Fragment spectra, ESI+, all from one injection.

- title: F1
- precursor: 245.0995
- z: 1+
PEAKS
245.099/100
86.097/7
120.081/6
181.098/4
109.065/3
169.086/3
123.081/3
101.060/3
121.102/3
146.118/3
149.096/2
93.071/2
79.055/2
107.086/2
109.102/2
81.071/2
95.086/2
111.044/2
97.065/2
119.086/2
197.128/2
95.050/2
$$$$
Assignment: Fragments with one fitting formula: 120.081 C8H10N+, 119.086 C9H11+, 109.065 C7H9O+, 107.086 C8H11+, 101.060 C5H9O2+, 95.086 C7H11+, 95.050 C6H7O+, 93.071 C7H9+, 86.097 C5H12N+, 81.071 C6H9+, 79.055 C6H7+. No confident formula. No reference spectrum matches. RT = 1.6 min

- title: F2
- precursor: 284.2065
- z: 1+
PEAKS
239.149/100 (C10H23O6+ (C2H7N lost))
89.060/62 (C4H9O2+)
133.086/56
177.112/7
151.097/5 (C6H15O4+)
195.123/4 (C8H19O5+ (C4H11NO lost))
126.066/4
226.144/3
$$$$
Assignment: Tentatively 3,6,9,12,15-Pentaoxaheptadecan-1-ol, CCOCCOCCOCCOCCOCCO (C12H26O6, [M+NH4]+). Likely class: Organooxygen compounds. Confidence 0.54. RT = 1.7 min.
Possible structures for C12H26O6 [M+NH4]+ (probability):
- 3,6,9,12,15-Pentaoxaheptadecan-1-ol, CCOCCOCCOCCOCCOCCO 0.54
- none of these 0.46

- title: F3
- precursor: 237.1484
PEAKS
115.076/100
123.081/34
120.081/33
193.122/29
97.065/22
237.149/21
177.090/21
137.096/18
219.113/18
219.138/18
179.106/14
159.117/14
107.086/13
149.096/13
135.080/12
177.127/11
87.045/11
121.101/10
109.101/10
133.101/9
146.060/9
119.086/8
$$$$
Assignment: Losses from the precursor: H2O to 219.138, C2H4O2 to 177.127. Fragments with one fitting formula: 159.117 C12H15+, 149.096 C10H13O+, 119.086 C9H11+, 115.076 C6H11O2+, 109.101 C8H13+, 107.086 C8H11+, 97.065 C6H9O+, 87.045 C4H7O2+. No confident formula. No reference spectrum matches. RT = 1.7 min

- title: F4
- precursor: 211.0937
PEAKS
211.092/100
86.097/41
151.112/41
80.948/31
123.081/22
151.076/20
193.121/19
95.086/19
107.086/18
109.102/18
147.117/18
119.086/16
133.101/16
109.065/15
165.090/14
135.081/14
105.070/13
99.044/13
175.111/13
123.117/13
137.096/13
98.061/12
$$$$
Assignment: Fragments with one fitting formula: 109.102 C8H13+, 99.044 C5H7O2+, 95.086 C7H11+. No confident formula. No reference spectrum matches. RT = 1.7 min

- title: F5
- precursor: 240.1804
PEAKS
195.123/100 (C8H19O5+ (C2H7N lost))
89.060/59 (C4H9O2+)
133.086/32
90.064/9
134.089/6
177.112/6 (C8H17O4+ (C2H9NO lost))
151.097/6 (C6H15O4+ (piece *OCCOCCOCCO))
107.071/5 (C4H11O3+ (piece *OCCOCCO))
103.039/3
$$$$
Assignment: Likely 3,6,9,12-Tetraoxatetradecan-1-ol, CCOCCOCCOCCOCCO (C10H22O5, [M+NH4]+). Likely class: Organooxygen compounds. Confidence 0.73. RT = 1.7 min.
Possible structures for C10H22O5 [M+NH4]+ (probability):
- 3,6,9,12-Tetraoxatetradecan-1-ol, CCOCCOCCOCCOCCO 0.73
- none of these 0.27

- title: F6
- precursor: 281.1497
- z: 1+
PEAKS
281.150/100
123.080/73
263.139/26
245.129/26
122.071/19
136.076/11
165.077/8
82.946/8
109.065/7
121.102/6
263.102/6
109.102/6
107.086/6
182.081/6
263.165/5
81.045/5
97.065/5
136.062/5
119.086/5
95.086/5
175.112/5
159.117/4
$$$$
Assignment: Ion formula C14H21N2O4+; adduct and structure open. RT = 1.8 min

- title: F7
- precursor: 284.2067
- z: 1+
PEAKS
239.149/100 (C10H23O6+ (C2H7N lost))
89.060/59 (C4H9O2+)
133.086/53
177.112/7
151.097/5 (C6H15O4+)
226.144/4
195.123/4
126.067/3
$$$$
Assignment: Tentatively 3,6,9,12,15-Pentaoxaheptadecan-1-ol, CCOCCOCCOCCOCCOCCO (C12H26O6, [M+NH4]+). Likely class: Organooxygen compounds. Confidence 0.54. RT = 1.8 min.
Possible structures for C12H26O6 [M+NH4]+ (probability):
- 3,6,9,12,15-Pentaoxaheptadecan-1-ol, CCOCCOCCOCCOCCOCCO 0.54
- none of these 0.46

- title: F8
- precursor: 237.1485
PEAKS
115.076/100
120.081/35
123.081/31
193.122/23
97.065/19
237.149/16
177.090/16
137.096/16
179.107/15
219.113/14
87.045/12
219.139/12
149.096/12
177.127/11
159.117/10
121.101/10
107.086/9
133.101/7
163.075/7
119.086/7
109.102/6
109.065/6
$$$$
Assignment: Losses from the precursor: H2O to 219.139, C2H4O2 to 177.127. Fragments with one fitting formula: 159.117 C12H15+, 149.096 C10H13O+, 119.086 C9H11+, 115.076 C6H11O2+, 109.102 C8H13+, 109.065 C7H9O+, 107.086 C8H11+, 97.065 C6H9O+, 87.045 C4H7O2+. No confident formula. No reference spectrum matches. RT = 1.8 min

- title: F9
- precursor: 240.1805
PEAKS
195.123/100 (C8H19O5+ (C2H7N lost))
89.060/92 (C4H9O2+)
133.086/45
90.064/30
134.089/18
177.112/8 (C8H17O4+ (C2H9NO lost))
151.096/6 (C6H15O4+ (piece *OCCOCCOCCO))
107.070/5 (C4H11O3+ (piece *OCCOCCO))
222.147/5
103.039/4 (C4H7O3+)
127.039/4
222.111/3
159.065/3
99.044/3
182.154/3
87.045/3
84.960/3
178.116/3
180.138/2
222.077/2
113.060/2
$$$$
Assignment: Likely 3,6,9,12-Tetraoxatetradecan-1-ol, CCOCCOCCOCCOCCO (C10H22O5, [M+NH4]+). Confidence 0.74. RT = 1.8 min.
Possible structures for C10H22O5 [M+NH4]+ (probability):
- 3,6,9,12-Tetraoxatetradecan-1-ol, CCOCCOCCOCCOCCO 0.74
- none of these 0.26

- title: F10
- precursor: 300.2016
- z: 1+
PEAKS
89.060/100 (C4H9O2+ (piece *CCOCCO))
133.086/54
283.176/42 (C12H27O7+ (NH3 lost))
179.118/23
126.066/17
177.113/13
87.045/12 (C4H7O2+)
282.125/11
114.067/6
187.109/5
239.150/5 (C10H23O6+ (piece *OCCOCCOCCOCCOCCO))
219.123/5 (C10H19O5+ (C2H11NO2 lost))
154.123/4 (C9H16NO+)
264.163/4
86.097/4
131.071/4
265.145/4
240.161/4
282.178/4
195.123/3
162.092/3
109.065/3
$$$$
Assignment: Likely Hexaethylene glycol, OCCOCCOCCOCCOCCOCCO (C12H26O7, [M+NH4]+). Likely class: Organooxygen compounds. Confidence 0.90. RT = 1.8 min.
Possible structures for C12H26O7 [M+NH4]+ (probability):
- Hexaethylene glycol, OCCOCCOCCOCCOCCOCCO 0.90
- none of these 0.10

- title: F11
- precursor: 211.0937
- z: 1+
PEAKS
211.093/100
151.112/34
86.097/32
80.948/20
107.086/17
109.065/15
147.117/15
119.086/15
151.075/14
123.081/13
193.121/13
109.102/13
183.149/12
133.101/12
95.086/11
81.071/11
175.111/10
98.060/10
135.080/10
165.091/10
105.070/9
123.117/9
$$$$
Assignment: Fragments with one fitting formula: 109.102 C8H13+, 95.086 C7H11+, 81.071 C6H9+. No confident formula. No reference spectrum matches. RT = 1.8 min

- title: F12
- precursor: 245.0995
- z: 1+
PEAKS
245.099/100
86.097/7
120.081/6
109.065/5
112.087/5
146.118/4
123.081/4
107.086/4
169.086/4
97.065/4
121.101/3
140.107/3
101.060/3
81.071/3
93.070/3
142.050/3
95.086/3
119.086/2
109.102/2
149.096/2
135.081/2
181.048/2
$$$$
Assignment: Fragments with one fitting formula: 140.107 C8H14NO+, 120.081 C8H10N+, 119.086 C9H11+, 112.087 C5H10N3+, 109.065 C7H9O+, 107.086 C8H11+, 101.060 C5H9O2+, 95.086 C7H11+, 93.070 C7H9+, 86.097 C5H12N+, 81.071 C6H9+. No confident formula. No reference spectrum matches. RT = 1.8 min

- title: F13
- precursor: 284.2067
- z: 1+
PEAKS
239.149/100 (C10H23O6+ (C2H7N lost))
89.060/54 (C4H9O2+)
133.086/53
126.066/7
177.112/7
151.097/5 (C6H15O4+)
195.123/4
226.144/4
103.039/3
$$$$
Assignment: Tentatively 3,6,9,12,15-Pentaoxaheptadecan-1-ol, CCOCCOCCOCCOCCOCCO (C12H26O6, [M+NH4]+). Likely class: Organooxygen compounds. Confidence 0.54. RT = 1.9 min.
Possible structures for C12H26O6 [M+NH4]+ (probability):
- 3,6,9,12,15-Pentaoxaheptadecan-1-ol, CCOCCOCCOCCOCCOCCO 0.54
- none of these 0.46

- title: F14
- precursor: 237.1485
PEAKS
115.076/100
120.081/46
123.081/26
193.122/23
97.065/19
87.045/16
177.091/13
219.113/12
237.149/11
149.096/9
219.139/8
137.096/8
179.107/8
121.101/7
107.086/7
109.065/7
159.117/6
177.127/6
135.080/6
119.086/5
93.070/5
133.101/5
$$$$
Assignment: Fragments with one fitting formula: 149.096 C10H13O+, 119.086 C9H11+, 115.076 C6H11O2+, 109.065 C7H9O+, 107.086 C8H11+, 97.065 C6H9O+, 87.045 C4H7O2+. No confident formula. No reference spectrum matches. RT = 1.9 min

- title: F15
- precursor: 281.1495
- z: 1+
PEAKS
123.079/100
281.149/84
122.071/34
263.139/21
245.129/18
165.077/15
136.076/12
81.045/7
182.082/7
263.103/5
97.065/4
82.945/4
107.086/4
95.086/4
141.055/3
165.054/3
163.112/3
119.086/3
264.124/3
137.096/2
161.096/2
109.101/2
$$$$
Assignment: Ion formula C14H21N2O4+; adduct and structure open. This scan alone may not settle the call. RT = 1.9 min

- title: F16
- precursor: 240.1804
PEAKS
89.060/100 (C4H9O2+)
90.064/53
195.123/42 (C8H19O5+ (C2H7N lost))
134.089/38
133.086/37
127.039/6
222.148/6
99.045/6 (C5H7O2+)
159.065/5
178.115/5
222.112/4
87.045/4 (C4H7O2+)
180.139/4
177.112/4 (C8H17O4+ (C2H9NO lost))
141.055/4
107.071/4
111.045/3
113.060/3
101.060/3
151.097/3
182.154/3
84.960/3
$$$$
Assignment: Ion C10H26NO5+, likely [M+NH4]+ of C10H22O5; structure open. Confidence 0.80. RT = 1.9 min

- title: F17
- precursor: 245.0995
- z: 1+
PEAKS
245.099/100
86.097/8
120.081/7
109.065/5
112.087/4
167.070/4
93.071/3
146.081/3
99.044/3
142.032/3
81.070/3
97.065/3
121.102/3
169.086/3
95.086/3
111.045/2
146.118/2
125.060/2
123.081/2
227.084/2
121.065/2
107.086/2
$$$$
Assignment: Fragments with one fitting formula: 121.065 C8H9O+, 120.081 C8H10N+, 112.087 C5H10N3+, 109.065 C7H9O+, 107.086 C8H11+, 95.086 C7H11+, 93.071 C7H9+, 86.097 C5H12N+, 81.070 C6H9+. No confident formula. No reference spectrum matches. RT = 1.9 min

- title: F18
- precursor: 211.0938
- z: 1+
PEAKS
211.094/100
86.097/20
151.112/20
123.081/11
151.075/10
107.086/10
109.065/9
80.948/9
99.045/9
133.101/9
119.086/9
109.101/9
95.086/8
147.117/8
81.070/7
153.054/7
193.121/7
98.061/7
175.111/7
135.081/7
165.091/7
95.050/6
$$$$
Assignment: Fragments with one fitting formula: 109.101 C8H13+, 99.045 C5H7O2+, 95.086 C7H11+, 81.070 C6H9+. No confident formula. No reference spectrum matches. RT = 2.0 min

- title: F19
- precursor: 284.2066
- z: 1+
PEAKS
239.149/100 (C10H23O6+ (C2H7N lost))
89.060/54 (C4H9O2+)
133.086/51
177.112/7
151.096/5 (C6H15O4+)
195.123/4
103.039/3
$$$$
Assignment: Tentatively 3,6,9,12,15-Pentaoxaheptadecan-1-ol, CCOCCOCCOCCOCCOCCO (C12H26O6, [M+NH4]+). Likely class: Organooxygen compounds. Confidence 0.54. RT = 2.0 min.
Possible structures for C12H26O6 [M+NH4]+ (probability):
- 3,6,9,12,15-Pentaoxaheptadecan-1-ol, CCOCCOCCOCCOCCOCCO 0.54
- none of these 0.46

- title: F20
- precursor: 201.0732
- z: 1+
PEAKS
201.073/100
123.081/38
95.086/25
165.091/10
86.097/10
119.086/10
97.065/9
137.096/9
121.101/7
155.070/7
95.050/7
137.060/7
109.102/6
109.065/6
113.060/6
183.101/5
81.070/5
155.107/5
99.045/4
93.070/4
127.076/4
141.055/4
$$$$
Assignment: No confident formula. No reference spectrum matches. RT = 2.0 min

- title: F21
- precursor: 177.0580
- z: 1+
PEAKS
145.032/100 (C6H9O2S+ (CH4O lost))
160.076/45
117.037/25 (C5H9OS+ (C2H4O2 lost))
177.057/20 (precursor)
113.060/12 (C6H9O2+ (CH4OS lost))
81.034/5 (C5H5O+ (C2H8O2S lost))
149.012/4
128.951/4
132.081/4
149.096/3
99.027/3
131.086/3
136.087/3
127.021/2
132.045/2
95.050/2
146.961/2
135.081/2
159.080/2
$$$$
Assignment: Best ion formula, uncertain: C7H13O3S+. Confidence 0.65. RT = 2.0 min

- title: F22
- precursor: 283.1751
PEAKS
89.060/100 (C4H9O2+ (piece *CCOCCO))
283.171/50
133.086/46
265.118/12
123.080/12
139.076/8 (C8H11O2+)
177.112/8 (C8H17O4+ (piece *CCOCCOCCOCCO))
97.065/8 (C6H9O+)
107.086/7 (C8H11+)
109.065/7 (C7H9O+)
225.074/6
81.071/6 (C6H9+)
266.103/6
93.070/6 (C7H9+)
149.096/6 (C10H13O+)
109.102/5 (C8H13+)
99.045/5 (C5H7O2+)
163.112/5 (C11H15O+)
237.125/5
95.086/5 (C7H11+)
219.102/5
119.086/5 (C9H11+)
$$$$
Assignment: Likely Hexaethylene glycol, OCCOCCOCCOCCOCCOCCO (C12H26O7, [M+H]+). Likely class: Organooxygen compounds. Confidence 0.79. RT = 2.0 min.
Possible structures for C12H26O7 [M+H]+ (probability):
- Hexaethylene glycol, OCCOCCOCCOCCOCCOCCO 0.79
- none of these 0.21

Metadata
Source given for the study: environmental samples
Acquired on: Q Exactive
Extract: PPL solid-phase extraction
Material: seawater dissolved organic matter
Data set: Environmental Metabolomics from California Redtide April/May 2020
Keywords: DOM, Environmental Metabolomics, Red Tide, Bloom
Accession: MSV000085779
